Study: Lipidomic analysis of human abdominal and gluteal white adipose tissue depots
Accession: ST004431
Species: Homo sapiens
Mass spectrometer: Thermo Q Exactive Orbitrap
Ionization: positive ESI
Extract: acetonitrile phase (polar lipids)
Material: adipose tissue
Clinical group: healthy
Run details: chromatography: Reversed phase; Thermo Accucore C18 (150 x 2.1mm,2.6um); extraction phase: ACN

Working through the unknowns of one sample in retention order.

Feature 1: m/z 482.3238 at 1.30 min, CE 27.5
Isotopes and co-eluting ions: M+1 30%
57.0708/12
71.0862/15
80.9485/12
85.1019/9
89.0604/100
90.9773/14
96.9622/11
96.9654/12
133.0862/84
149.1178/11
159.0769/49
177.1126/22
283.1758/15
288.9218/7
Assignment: Small ions: 159.0769 C6H11N2O3+, 149.1178 C7H17O3+, 133.0862 C6H13O3+, 89.0604 C4H9O2+, 85.1019 C6H13+, 71.0862 C5H11+. Possible markers: 133.0862 (polyethylene glycol unit), 89.0604 (polyethylene glycol unit). Formula candidates: C25H44N3O6+ (score 0.43, explains 57%). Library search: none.

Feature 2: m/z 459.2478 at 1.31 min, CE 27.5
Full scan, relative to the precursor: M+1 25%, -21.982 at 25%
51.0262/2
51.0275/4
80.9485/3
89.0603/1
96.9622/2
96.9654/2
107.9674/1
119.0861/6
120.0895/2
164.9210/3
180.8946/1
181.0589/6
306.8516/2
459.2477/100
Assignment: Ion formula C23H36N2NaO6+; adduct and structure open. This ion alone may not settle the call.

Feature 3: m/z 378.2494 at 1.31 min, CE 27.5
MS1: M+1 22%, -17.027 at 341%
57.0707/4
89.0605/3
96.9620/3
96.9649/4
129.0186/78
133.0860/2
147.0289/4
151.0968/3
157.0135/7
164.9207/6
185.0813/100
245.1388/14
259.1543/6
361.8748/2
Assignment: Likely Tributyl citrate, CCCCOC(=O)CC(O)(CC(=O)OCCCC)C(=O)OCCCC (C18H32O7, [M+NH4]+). Likely class: Carboxylic acids and derivatives.
Candidates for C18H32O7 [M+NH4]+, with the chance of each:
- 72% Tributyl citrate, CCCCOC(=O)CC(O)(CC(=O)OCCCC)C(=O)OCCCC
- 5% tris(2-methylpropyl) 2-hydroxypropane-1,2,3-tricarboxylate, CC(C)COC(=O)CC(O)(CC(=O)OCC(C)C)C(=O)OCC(C)C
- 3% dibutyl 2-(1-butylperoxyethenyl)-2-hydroxybutanedioate, C=C(OOCCCC)C(O)(CC(=O)OCCCC)C(=O)OCCCC
- 20% something else
Peaks:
- 259.1543 = C13H23O5+
- 245.1388 = C12H21O5+ (*C(O)(CC(=O)OCCCC)C(=O)OCCCC)
- 185.0813 = C9H13O4+
- 157.0135 = C6H5O5+
- 129.0186 = C5H5O4+
